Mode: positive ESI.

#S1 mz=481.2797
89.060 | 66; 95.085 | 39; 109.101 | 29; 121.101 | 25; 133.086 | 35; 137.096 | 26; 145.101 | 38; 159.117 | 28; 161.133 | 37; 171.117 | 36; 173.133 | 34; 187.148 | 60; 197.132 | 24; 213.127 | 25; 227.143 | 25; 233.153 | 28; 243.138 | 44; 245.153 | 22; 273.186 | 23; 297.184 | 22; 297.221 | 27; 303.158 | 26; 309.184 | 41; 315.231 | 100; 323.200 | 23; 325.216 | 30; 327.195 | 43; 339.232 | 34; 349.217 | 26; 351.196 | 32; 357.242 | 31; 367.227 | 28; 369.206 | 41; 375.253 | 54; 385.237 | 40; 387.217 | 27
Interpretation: Ion formula probably C26H41O8+. Estimated probability 0.76. RT = 3.9 min.
Peak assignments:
  m/z 89.060 C4H9O2+
  m/z 95.085 C7H11+
  m/z 109.101 C8H13+
  m/z 121.101 C9H13+
  m/z 133.086 C6H13O3+
  m/z 137.096 C9H13O+
  m/z 145.101 C11H13+
  m/z 159.117 C12H15+
  m/z 161.133 C12H17+
  m/z 171.117 C13H15+
  m/z 173.133 C13H17+
  m/z 187.148 C14H19+
  m/z 197.132 C15H17+
  m/z 213.127 C15H17O+
  m/z 227.143 C16H19O+
  m/z 233.153 C15H21O2+
  m/z 243.138 C16H19O2+
  m/z 245.153 C16H21O2+
  m/z 273.186 C18H25O2+
  m/z 297.221 C21H29O+
  m/z 303.158 C18H23O4+
  m/z 315.231 C21H31O2+
  m/z 339.232 C23H31O2+
  m/z 349.217 C24H29O2+
  m/z 351.196 C23H27O3+
  m/z 357.242 C23H33O3+
  m/z 367.227 C24H31O3+
  m/z 369.206 C23H29O4+
  m/z 375.253 C23H35O4+
  m/z 385.237 C24H33O4+ (C2H8O4 lost)
  m/z 387.217 C23H31O5+ (C3H10O3 lost)

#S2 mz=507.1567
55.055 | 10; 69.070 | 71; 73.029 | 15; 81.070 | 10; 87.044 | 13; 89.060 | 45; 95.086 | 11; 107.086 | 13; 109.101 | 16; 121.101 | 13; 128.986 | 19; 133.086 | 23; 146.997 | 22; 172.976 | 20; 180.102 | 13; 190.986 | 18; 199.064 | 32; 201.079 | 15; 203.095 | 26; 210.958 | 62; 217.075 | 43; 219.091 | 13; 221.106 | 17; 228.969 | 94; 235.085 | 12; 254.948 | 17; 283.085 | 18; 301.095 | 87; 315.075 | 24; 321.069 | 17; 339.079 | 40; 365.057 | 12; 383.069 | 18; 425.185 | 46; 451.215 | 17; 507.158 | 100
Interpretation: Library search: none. No confident formula. Low-mass fragments fit 121.101 C9H13+, 109.101 C8H13+, 107.086 C8H11+, 95.086 C7H11+, 89.060 C4H9O2+, 87.044 C4H7O2+, 81.070 C6H9+, 73.029 C3H5O2+, 69.070 C5H9+, 55.055 C4H7+. Often a marker: 89.060 (polyethylene glycol unit); isomers are possible. RT = 3.9 min

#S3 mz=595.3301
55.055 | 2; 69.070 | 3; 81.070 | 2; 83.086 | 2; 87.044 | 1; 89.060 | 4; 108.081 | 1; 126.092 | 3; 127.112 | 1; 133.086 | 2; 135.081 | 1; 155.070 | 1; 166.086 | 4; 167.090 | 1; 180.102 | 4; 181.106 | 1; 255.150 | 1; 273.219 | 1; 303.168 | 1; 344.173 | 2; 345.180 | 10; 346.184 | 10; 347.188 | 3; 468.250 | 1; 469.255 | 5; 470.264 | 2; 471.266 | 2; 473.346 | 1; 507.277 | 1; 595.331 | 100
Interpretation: Composition C26H52NaO13+; not identified further. This ion alone may not settle the call. RT = 3.9 min

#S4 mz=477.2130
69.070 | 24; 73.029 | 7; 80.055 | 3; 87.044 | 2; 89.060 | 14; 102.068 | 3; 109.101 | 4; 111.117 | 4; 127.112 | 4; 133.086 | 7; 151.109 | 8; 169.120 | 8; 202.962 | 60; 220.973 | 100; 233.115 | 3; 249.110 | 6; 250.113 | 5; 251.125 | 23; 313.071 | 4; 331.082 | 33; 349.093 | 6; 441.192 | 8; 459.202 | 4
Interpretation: Likely formula C20H38O9S ([M+Na]+, ion C20H38NaO9S+). Class: Fatty Acyls. Estimated probability 0.85. RT = 3.9 min.
Peak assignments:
  m/z 69.070 C5H9+
  m/z 73.029 C3H5O2+
  m/z 89.060 C4H9O2+
  m/z 133.086 C6H13O3+
  m/z 151.109 C8H16NaO+
  m/z 169.120 C8H18NaO2+
  m/z 202.962 C4H4NaO6S+
  m/z 220.973 C4H6NaO7S+
  m/z 251.125 C12H20NaO4+
  m/z 331.082 C12H20NaO7S+
  m/z 349.093 C12H22NaO8S+
  m/z 459.202 C20H36NaO8S+ (H2O lost)

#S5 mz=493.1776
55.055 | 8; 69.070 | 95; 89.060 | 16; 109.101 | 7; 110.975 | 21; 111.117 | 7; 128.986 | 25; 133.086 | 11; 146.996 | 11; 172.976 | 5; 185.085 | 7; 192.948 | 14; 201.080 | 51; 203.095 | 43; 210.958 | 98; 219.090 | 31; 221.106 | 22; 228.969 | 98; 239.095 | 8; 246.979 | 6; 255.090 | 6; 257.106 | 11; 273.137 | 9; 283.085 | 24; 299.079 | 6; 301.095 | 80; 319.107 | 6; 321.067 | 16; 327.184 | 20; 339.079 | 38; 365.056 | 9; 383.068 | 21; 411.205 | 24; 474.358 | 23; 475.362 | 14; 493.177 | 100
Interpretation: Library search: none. No confident formula. Low-mass fragments fit 111.117 C8H15+, 109.101 C8H13+, 89.060 C4H9O2+, 69.070 C5H9+, 55.055 C4H7+. Often a marker: 89.060 (polyethylene glycol unit); isomers are possible. RT = 3.9 min

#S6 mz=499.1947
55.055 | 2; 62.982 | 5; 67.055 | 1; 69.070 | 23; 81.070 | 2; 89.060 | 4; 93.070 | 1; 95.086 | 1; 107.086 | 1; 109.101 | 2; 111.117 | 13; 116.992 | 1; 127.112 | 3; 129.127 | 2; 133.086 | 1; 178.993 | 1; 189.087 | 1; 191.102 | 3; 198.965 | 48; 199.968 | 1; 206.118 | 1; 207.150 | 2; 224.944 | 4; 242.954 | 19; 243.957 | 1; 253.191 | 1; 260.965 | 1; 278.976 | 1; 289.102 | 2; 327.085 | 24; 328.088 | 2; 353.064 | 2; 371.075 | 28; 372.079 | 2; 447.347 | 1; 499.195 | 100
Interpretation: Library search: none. No confident formula. Low-mass fragments fit 127.112 C8H15O+, 111.117 C8H15+, 89.060 C4H9O2+, 69.070 C5H9+. RT = 3.9 min

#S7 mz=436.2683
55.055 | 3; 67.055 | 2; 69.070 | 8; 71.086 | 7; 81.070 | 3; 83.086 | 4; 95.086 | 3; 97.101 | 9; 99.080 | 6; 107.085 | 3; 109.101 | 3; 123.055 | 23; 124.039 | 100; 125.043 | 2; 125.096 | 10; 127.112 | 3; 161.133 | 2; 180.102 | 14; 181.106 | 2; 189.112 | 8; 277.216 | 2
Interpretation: Ion formula probably C24H38NO6+. The call may need more than this one scan. Estimated probability 0.55. RT = 4.0 min.
Peak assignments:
  m/z 69.070 C5H9+
  m/z 71.086 C5H11+
  m/z 97.101 C7H13+
  m/z 99.080 C6H11O+
  m/z 125.096 C8H13O+
  m/z 180.102 C10H14NO2+
  m/z 189.112 C9H17O4+

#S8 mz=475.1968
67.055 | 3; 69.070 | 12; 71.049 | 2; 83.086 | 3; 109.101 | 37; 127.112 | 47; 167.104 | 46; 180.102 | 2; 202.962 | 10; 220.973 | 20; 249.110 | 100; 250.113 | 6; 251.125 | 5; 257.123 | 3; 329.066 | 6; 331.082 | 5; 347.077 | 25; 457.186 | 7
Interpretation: Ion formula probably C20H36NaO9S+. Estimated probability 0.76. RT = 4.0 min.
Peak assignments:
  m/z 69.070 C5H9+
  m/z 109.101 C8H13+
  m/z 127.112 C8H15O+
  m/z 167.104 C8H16NaO2+
  m/z 202.962 C4H4NaO6S+
  m/z 220.973 C4H6NaO7S+
  m/z 249.110 C12H18NaO4+
  m/z 251.125 C12H20NaO4+
  m/z 329.066 C12H18NaO7S+
  m/z 331.082 C12H20NaO7S+
  m/z 347.077 C12H20NaO8S+
  m/z 457.186 C20H34NaO8S+ (H2O lost)

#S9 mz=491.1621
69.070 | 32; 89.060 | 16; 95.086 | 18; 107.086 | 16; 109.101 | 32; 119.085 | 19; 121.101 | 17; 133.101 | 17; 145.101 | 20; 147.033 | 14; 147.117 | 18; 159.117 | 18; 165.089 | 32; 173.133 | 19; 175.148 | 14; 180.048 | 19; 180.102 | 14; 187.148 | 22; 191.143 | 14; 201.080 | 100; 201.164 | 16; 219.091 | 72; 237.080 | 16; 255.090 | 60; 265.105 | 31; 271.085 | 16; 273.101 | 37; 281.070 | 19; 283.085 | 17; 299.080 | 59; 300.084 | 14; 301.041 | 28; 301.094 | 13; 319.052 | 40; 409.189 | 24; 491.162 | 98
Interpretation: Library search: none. No confident formula. Low-mass fragments fit 173.133 C13H17+, 159.117 C12H15+, 147.117 C11H15+, 145.101 C11H13+, 133.101 C10H13+, 121.101 C9H13+, 119.085 C9H11+, 109.101 C8H13+, 107.086 C8H11+, 95.086 C7H11+, 89.060 C4H9O2+, 69.070 C5H9+. Often a marker: 89.060 (polyethylene glycol unit); isomers are possible. RT = 4.0 min

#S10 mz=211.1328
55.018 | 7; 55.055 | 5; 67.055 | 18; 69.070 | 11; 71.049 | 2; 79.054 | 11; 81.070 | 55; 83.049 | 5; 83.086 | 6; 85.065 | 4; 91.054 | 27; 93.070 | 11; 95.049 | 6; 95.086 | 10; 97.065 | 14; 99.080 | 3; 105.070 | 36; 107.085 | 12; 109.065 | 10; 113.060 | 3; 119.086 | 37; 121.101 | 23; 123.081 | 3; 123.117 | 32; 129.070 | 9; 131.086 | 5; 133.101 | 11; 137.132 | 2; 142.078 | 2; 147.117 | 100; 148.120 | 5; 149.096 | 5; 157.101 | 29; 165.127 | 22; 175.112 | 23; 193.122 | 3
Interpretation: Tentatively the lipid FA 12:2;O2 (C12H20O4, [M+H-H2O]+). Estimated probability 0.51. RT = 4.0 min.
Peak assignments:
  m/z 55.018 C3H3O+
  m/z 55.055 C4H7+
  m/z 67.055 C5H7+
  m/z 69.070 C5H9+
  m/z 79.054 C6H7+
  m/z 81.070 C6H9+
  m/z 83.049 C5H7O+
  m/z 83.086 C6H11+
  m/z 85.065 C5H9O+
  m/z 91.054 C7H7+
  m/z 93.070 C7H9+
  m/z 95.049 C6H7O+
  m/z 95.086 C7H11+
  m/z 97.065 C6H9O+
  m/z 105.070 C8H9+
  m/z 107.085 C8H11+
  m/z 109.065 C7H9O+
  m/z 119.086 C9H11+ (C3H8O3 lost)
  m/z 121.101 C9H13+ (C3H6O3 lost)
  m/z 123.117 C9H15+ (C3H4O3 lost)
  m/z 129.070 C10H9+ (C2H10O3 lost)
  m/z 131.086 C10H11+ (C2H8O3 lost)
  m/z 133.101 C10H13+ (C2H6O3 lost)
  m/z 147.117 C11H15+ (CH2O2 + H2O lost)
  m/z 149.096 C10H13O+ (C2H6O2 lost)
  m/z 157.101 C12H13+ (3 H2O lost)
  m/z 165.127 C11H17O+ (CH2O2 lost)
  m/z 175.112 C12H15O+ (2 H2O lost)

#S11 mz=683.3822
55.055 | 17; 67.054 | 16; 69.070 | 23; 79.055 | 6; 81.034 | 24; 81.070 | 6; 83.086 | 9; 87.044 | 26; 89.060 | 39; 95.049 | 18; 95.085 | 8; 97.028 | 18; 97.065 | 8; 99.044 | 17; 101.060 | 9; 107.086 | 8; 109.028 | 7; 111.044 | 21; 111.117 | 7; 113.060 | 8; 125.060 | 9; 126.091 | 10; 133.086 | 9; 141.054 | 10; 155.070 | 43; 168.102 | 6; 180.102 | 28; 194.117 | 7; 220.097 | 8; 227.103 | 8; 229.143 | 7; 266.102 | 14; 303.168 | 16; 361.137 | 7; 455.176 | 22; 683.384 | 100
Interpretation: Likely formula C30H60O15 ([M+Na]+, ion C30H60NaO15+). This ion alone may not settle the call. Estimated probability 0.78. RT = 4.0 min.
Peak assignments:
  m/z 55.055 C4H7+
  m/z 67.054 C5H7+
  m/z 69.070 C5H9+
  m/z 79.055 C6H7+
  m/z 81.034 C5H5O+
  m/z 81.070 C6H9+
  m/z 83.086 C6H11+
  m/z 87.044 C4H7O2+
  m/z 89.060 C4H9O2+
  m/z 95.049 C6H7O+
  m/z 95.085 C7H11+
  m/z 97.028 C5H5O2+
  m/z 97.065 C6H9O+
  m/z 99.044 C5H7O2+
  m/z 101.060 C5H9O2+
  m/z 107.086 C8H11+
  m/z 109.028 C6H5O2+
  m/z 111.044 C6H7O2+
  m/z 111.117 C8H15+
  m/z 113.060 C6H9O2+
  m/z 125.060 C7H9O2+
  m/z 133.086 C6H13O3+
  m/z 141.054 C7H9O3+
  m/z 155.070 C8H11O3+
  m/z 229.143 C12H21O4+
  m/z 683.384 C30H60NaO15+ precursor

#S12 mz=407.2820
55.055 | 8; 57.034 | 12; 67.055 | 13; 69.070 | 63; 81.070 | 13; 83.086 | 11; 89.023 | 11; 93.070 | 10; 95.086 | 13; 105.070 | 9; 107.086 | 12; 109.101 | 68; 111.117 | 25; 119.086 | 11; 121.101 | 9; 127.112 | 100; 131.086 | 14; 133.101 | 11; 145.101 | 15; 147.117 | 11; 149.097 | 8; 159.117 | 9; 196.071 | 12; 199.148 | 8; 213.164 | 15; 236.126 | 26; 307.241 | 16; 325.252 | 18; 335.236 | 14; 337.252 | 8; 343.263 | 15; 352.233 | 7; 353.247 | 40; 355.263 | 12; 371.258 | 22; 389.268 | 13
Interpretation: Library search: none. No confident formula. Low-mass fragments fit 159.117 C12H15+, 149.097 C10H13O+, 147.117 C11H15+, 145.101 C11H13+, 133.101 C10H13+, 131.086 C10H11+, 121.101 C9H13+, 119.086 C9H11+, 111.117 C8H15+, 109.101 C8H13+, 107.086 C8H11+, 105.070 C8H9+, 95.086 C7H11+, 93.070 C7H9+, 89.023 C3H5O3+, 83.086 C6H11+, 81.070 C6H9+, 69.070 C5H9+, 67.055 C5H7+, 57.034 C3H5O+, 55.055 C4H7+. RT = 4.1 min

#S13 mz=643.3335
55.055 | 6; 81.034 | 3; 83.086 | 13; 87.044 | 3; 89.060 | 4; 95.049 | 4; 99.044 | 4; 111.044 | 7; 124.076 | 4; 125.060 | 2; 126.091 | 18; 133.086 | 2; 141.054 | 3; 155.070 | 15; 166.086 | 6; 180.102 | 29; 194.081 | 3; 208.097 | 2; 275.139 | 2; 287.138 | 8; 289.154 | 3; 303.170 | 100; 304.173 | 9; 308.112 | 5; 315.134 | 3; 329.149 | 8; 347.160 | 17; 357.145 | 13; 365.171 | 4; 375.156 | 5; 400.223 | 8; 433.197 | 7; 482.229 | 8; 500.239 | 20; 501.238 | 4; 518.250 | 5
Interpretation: Likely formula C33H46N4O9 ([M+H]+, ion C33H47N4O9+). Estimated probability 0.79. RT = 4.1 min.
Peak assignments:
  m/z 55.055 C4H7+
  m/z 83.086 C6H11+
  m/z 95.049 C6H7O+
  m/z 99.044 C5H7O2+
  m/z 111.044 C6H7O2+
  m/z 126.091 C7H12NO+
  m/z 155.070 C8H11O3+
  m/z 166.086 C9H12NO2+
  m/z 180.102 C10H14NO2+
  m/z 287.138 C16H19N2O3+
  m/z 303.170 C17H23N2O3+
  m/z 308.112 C15H18NO6+
  m/z 329.149 C18H21N2O4+
  m/z 347.160 C18H23N2O5+
  m/z 357.145 C19H21N2O5+
  m/z 365.171 C18H25N2O6+
  m/z 375.156 C19H23N2O6+
  m/z 400.223 C22H30N3O4+
  m/z 433.197 C22H29N2O7+
  m/z 482.229 C26H32N3O6+
  m/z 500.239 C26H34N3O7+
  m/z 518.250 C26H36N3O8+

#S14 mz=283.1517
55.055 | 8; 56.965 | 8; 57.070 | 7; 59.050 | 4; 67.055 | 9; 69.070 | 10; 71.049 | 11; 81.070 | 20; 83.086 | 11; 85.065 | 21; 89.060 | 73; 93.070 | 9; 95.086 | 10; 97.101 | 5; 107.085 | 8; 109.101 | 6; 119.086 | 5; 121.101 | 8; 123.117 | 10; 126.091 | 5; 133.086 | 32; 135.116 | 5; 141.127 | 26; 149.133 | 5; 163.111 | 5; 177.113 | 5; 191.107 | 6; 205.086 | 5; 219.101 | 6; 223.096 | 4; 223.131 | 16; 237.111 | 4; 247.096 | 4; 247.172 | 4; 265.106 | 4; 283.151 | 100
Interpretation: Ion formula probably C13H24NaO5+. Estimated probability 0.83. RT = 4.1 min.
Peak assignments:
  m/z 55.055 C4H7+
  m/z 57.070 C4H9+
  m/z 59.050 C3H7O+
  m/z 67.055 C5H7+
  m/z 69.070 C5H9+
  m/z 71.049 C4H7O+
  m/z 81.070 C6H9+
  m/z 83.086 C6H11+
  m/z 85.065 C5H9O+
  m/z 89.060 C4H9O2+
  m/z 93.070 C7H9+
  m/z 95.086 C7H11+
  m/z 97.101 C7H13+
  m/z 107.085 C8H11+
  m/z 109.101 C8H13+
  m/z 119.086 C9H11+
  m/z 121.101 C9H13+
  m/z 123.117 C9H15+
  m/z 133.086 C6H13O3+
  m/z 135.116 C10H15+
  m/z 141.127 C9H17O+
  m/z 149.133 C11H17+
  m/z 177.113 C8H17O4+
  m/z 191.107 C12H15O2+ (CH9NaO3 lost)
  m/z 223.131 C11H20NaO3+ (C2H4O2 lost)
  m/z 283.151 C13H24NaO5+ precursor

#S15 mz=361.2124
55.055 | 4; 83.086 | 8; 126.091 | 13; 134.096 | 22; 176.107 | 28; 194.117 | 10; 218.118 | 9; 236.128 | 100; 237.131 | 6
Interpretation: Ion formula probably C20H29N2O4+. This ion alone may not settle the call. Estimated probability 0.81. RT = 4.1 min.
Peak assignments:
  m/z 55.055 C4H7+
  m/z 83.086 C6H11+
  m/z 126.091 C7H12NO+
  m/z 134.096 C9H12N+
  m/z 176.107 C11H14NO+
  m/z 194.117 C11H16NO2+
  m/z 218.118 C13H16NO2+
  m/z 236.128 C13H18NO3+

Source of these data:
Sample origin: Homo sapiens
Acquired on: Q Exactive
Study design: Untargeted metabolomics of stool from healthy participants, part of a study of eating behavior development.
Extract: ethanol-water (9:1)
Clinical group: healthy
Material: stool
Method: C18 RP-UHPLC, Q Exactive, positive mode
Data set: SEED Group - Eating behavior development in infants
Keywords: Metabolomics
